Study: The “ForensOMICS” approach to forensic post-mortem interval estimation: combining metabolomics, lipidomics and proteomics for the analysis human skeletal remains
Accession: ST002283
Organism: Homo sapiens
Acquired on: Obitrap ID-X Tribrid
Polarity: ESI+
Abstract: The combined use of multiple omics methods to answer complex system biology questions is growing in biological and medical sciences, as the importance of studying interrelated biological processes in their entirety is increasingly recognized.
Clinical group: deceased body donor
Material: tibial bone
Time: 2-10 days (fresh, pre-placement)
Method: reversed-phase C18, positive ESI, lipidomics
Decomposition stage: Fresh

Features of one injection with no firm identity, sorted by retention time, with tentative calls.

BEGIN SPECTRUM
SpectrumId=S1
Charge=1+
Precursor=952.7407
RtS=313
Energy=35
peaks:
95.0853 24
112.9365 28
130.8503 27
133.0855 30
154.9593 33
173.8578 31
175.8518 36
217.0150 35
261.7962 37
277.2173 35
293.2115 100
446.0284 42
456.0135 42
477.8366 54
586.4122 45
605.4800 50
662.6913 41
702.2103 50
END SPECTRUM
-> Low-mass fragments fit 133.0855 C6H13O3+, 95.0853 C7H11+. Often a marker: 133.0855 (polyethylene glycol unit); isomers are possible.

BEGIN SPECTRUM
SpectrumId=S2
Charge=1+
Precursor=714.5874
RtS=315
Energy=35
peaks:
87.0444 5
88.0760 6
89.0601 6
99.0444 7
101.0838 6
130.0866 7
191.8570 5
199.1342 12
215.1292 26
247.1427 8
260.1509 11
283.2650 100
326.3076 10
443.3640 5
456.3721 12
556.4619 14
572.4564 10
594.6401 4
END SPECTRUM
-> Low-mass fragments fit 99.0444 C5H7O2+, 89.0601 C4H9O2+, 88.0760 C4H10NO+, 87.0444 C4H7O2+.

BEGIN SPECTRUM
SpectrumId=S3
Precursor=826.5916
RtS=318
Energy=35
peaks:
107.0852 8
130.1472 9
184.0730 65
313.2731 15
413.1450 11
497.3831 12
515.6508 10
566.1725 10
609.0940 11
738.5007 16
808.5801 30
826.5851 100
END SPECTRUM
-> Mass differences fit H2O to 808.5801. Low-mass fragments fit 107.0852 C8H11+. The spectrum may be mixed.

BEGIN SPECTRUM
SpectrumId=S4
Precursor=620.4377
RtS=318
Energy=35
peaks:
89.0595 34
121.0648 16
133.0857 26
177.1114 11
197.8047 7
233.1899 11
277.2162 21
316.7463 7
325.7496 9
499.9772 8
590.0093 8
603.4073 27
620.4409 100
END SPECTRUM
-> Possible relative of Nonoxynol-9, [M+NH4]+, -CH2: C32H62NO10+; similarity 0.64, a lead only. Low-mass fragments fit 133.0857 C6H13O3+, 121.0648 C8H9O+, 89.0595 C4H9O2+. Often a marker: 133.0857 (polyethylene glycol unit), 89.0595 (polyethylene glycol unit); isomers are possible.

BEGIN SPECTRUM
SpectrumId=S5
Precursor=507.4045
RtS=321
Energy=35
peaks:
71.0852 8 [C5H11+]
81.0696 11 [C6H9+]
84.9766 7
85.1009 8 [C6H13+]
89.0595 13
93.0698 13 [C7H9+]
95.0856 7 [C7H11+]
133.0857 13
144.9726 7
507.4039 100 [C31H55O5+ (precursor)]
END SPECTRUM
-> Ion formula probably C31H55O5+.
Possible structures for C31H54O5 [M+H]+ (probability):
2-[2-(2-hydroxyethoxy)ethoxy]ethyl pentacosa-10,12-diynoate, CCCCCCCCCCCCC#CC#CCCCCCCCCC(=O)OCCOCCOCCO (38%)
something else (62%)

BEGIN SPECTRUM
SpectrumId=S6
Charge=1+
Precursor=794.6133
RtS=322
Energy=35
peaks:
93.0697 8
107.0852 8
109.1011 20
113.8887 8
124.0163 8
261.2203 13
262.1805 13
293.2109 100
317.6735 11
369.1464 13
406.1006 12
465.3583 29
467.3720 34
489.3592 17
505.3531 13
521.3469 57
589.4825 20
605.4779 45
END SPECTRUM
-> Low-mass fragments fit 109.1011 C8H13+, 107.0852 C8H11+, 93.0697 C7H9+.

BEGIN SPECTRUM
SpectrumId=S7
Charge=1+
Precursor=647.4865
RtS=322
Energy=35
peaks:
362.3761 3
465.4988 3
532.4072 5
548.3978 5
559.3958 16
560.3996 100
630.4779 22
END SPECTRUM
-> Ion formula probably C37H68NaO7+. Another ion of the same compound would help confirm this.

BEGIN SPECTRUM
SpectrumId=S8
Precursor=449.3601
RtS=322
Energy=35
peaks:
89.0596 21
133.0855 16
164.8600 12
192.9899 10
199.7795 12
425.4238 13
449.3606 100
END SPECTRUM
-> Ion formula probably C26H50NaO4+. Another ion of the same compound would help confirm this.

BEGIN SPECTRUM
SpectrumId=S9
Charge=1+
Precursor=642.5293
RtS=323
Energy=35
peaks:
79.0539 11 [C6H7+]
81.0697 26 [C6H9+]
83.0854 12 [C6H11+]
85.1010 12 [C6H13+]
89.0594 12
93.0696 15 [C7H9+]
95.0853 35 [C7H11+]
107.0852 11 [C8H11+]
109.1009 22 [C8H13+]
121.1009 11 [C9H13+]
135.1166 10 [C10H15+]
159.1166 11 [C12H15+]
261.2209 21 [C18H29O+]
313.2734 83 [C19H37O3+]
335.2580 33 [C21H35O3+]
467.3734 30 [C28H51O5+ (C9H21NO2 lost)]
507.4042 100
573.4868 34
END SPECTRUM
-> Ion formula probably C37H72NO7+.

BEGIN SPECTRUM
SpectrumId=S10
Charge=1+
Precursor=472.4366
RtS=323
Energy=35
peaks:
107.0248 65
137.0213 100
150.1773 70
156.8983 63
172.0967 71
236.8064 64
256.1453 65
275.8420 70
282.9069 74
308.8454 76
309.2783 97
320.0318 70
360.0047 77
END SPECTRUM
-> Ion formula probably C28H58NO4+. A better scan would help confirm this. Some main peaks are unassigned, so the spectrum may be mixed.

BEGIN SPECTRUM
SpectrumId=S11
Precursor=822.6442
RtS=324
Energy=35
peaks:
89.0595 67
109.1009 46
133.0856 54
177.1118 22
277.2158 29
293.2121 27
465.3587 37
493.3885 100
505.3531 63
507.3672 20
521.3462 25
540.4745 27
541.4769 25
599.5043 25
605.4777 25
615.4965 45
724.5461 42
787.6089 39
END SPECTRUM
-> Low-mass fragments fit 133.0856 C6H13O3+, 109.1009 C8H13+, 89.0595 C4H9O2+. Often a marker: 133.0856 (polyethylene glycol unit), 89.0595 (polyethylene glycol unit); isomers are possible.

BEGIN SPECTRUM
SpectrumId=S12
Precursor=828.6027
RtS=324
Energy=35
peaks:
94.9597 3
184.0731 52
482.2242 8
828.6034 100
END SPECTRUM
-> Tentatively the lipid PC 38:4;O (C46H84NO9P, [M+H]+). The selected precursor is its M+2 isotope peak.

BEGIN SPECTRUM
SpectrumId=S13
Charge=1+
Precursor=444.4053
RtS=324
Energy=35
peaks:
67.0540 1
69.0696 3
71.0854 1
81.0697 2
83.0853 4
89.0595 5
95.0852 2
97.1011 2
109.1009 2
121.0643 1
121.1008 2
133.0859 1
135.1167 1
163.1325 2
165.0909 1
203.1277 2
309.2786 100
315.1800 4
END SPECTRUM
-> Composition C26H54NO4+; not identified further. A better scan would help confirm this. Some main peaks are unassigned, so the spectrum may be mixed.

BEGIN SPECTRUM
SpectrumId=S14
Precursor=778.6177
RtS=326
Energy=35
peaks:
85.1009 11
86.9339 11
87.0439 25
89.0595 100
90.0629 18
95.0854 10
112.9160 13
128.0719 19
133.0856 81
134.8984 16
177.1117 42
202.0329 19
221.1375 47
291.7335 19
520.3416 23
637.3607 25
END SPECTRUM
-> Low-mass fragments fit 133.0856 C6H13O3+, 95.0854 C7H11+, 89.0595 C4H9O2+, 87.0439 C4H7O2+, 85.1009 C6H13+. Often a marker: 133.0856 (polyethylene glycol unit), 89.0595 (polyethylene glycol unit); isomers are possible. The spectrum may be mixed.

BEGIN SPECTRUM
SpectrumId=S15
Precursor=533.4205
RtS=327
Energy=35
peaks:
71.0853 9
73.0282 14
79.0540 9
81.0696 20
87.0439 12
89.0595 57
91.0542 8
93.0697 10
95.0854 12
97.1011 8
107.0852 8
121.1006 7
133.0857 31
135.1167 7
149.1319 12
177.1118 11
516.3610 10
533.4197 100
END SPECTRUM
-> Low-mass fragments fit 149.1319 C11H17+, 135.1167 C10H15+, 133.0857 C6H13O3+, 121.1006 C9H13+, 107.0852 C8H11+, 97.1011 C7H13+, 95.0854 C7H11+, 93.0697 C7H9+, 91.0542 C7H7+, 89.0595 C4H9O2+, 87.0439 C4H7O2+, 81.0696 C6H9+, 79.0540 C6H7+, 73.0282 C3H5O2+, 71.0853 C5H11+. Often a marker: 133.0857 (polyethylene glycol unit), 89.0595 (polyethylene glycol unit); isomers are possible. The spectrum may be mixed.

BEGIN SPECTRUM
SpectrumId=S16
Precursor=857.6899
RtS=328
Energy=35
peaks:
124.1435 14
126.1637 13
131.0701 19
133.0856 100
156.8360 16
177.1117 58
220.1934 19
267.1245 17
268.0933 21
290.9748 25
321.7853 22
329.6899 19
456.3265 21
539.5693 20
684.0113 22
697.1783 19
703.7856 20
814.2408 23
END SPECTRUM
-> Low-mass fragments fit 133.0856 C6H13O3+, 131.0701 C6H11O3+. Often a marker: 133.0856 (polyethylene glycol unit); isomers are possible. The spectrum may be mixed.

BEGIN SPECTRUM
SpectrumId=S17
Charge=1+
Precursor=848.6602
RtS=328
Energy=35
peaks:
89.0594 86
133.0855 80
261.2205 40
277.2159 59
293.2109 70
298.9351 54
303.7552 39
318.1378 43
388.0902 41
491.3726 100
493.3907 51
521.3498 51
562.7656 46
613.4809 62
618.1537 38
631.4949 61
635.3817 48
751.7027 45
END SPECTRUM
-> Low-mass fragments fit 133.0855 C6H13O3+, 89.0594 C4H9O2+. Often a marker: 133.0855 (polyethylene glycol unit), 89.0594 (polyethylene glycol unit); isomers are possible.

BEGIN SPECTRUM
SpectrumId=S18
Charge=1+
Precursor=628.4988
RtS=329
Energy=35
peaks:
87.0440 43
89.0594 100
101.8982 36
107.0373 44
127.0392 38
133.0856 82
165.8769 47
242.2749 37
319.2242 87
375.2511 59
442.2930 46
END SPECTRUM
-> Ion C32H70NO10+, likely [M+NH4]+ of C32H66O10; structure open. The spectrum may be mixed.

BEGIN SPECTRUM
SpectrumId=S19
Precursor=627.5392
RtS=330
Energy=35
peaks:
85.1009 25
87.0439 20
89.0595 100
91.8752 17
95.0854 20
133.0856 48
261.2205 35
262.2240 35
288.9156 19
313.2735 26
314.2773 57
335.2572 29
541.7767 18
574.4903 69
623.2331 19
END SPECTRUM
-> Ion formula probably C37H72NO6+. The selected precursor is its M+1 isotope peak. The spectrum may be mixed.

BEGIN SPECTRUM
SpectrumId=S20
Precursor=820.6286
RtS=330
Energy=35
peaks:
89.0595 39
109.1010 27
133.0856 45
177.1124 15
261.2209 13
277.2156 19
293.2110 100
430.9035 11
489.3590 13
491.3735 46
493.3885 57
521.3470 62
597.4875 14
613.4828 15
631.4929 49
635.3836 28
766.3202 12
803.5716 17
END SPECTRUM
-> Low-mass fragments fit 133.0856 C6H13O3+, 109.1010 C8H13+, 89.0595 C4H9O2+. Often a marker: 133.0856 (polyethylene glycol unit), 89.0595 (polyethylene glycol unit); isomers are possible.

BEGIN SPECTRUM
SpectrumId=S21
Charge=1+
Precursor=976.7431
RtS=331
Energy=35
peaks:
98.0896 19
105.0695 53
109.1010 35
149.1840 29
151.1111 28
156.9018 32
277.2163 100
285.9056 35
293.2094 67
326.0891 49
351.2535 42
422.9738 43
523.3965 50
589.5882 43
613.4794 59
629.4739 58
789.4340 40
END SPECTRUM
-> Low-mass fragments fit 151.1111 C10H15O+, 109.1010 C8H13+, 105.0695 C8H9+.

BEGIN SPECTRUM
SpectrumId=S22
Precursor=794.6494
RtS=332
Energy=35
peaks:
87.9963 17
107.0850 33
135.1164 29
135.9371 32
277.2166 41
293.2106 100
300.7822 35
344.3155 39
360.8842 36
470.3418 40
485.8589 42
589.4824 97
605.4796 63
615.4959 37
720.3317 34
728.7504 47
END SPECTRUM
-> Ion formula probably C47H88NO8+.

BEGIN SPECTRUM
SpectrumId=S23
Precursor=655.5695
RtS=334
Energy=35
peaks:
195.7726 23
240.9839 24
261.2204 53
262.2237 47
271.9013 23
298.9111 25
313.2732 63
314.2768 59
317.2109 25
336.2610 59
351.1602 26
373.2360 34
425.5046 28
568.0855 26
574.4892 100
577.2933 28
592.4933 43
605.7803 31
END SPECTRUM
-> Ion formula probably C39H76NO6+. The selected precursor is its M+1 isotope peak.

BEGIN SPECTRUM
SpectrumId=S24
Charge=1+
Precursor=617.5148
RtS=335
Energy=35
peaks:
81.0696 13 [C6H9+]
83.0852 7 [C6H11+]
93.0695 7 [C7H9+]
95.0852 16 [C7H11+]
105.0696 5 [C8H9+]
107.0853 6 [C8H11+]
109.1009 7 [C8H13+]
119.0852 5 [C9H11+]
121.1008 9 [C9H13+]
135.1164 6 [C10H15+]
149.1322 5 [C11H17+]
186.0576 5
243.2104 6 [C18H27+]
261.2208 15 [C18H29O+]
335.2575 14 [C21H35O3+]
339.2892 24 [C21H39O3+]
599.5030 26 [C39H67O4+ (H2O lost)]
617.5133 100 [C39H69O5+ (precursor)]
END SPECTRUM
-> Ion formula probably C39H69O5+.

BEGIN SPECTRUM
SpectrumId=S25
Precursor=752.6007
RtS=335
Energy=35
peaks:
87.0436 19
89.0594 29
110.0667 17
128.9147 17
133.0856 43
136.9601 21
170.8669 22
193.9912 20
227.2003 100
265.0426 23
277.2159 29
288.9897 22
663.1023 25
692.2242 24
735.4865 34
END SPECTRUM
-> Low-mass fragments fit 133.0856 C6H13O3+, 89.0594 C4H9O2+, 87.0436 C4H7O2+. Often a marker: 133.0856 (polyethylene glycol unit), 89.0594 (polyethylene glycol unit); isomers are possible. The spectrum may be mixed.
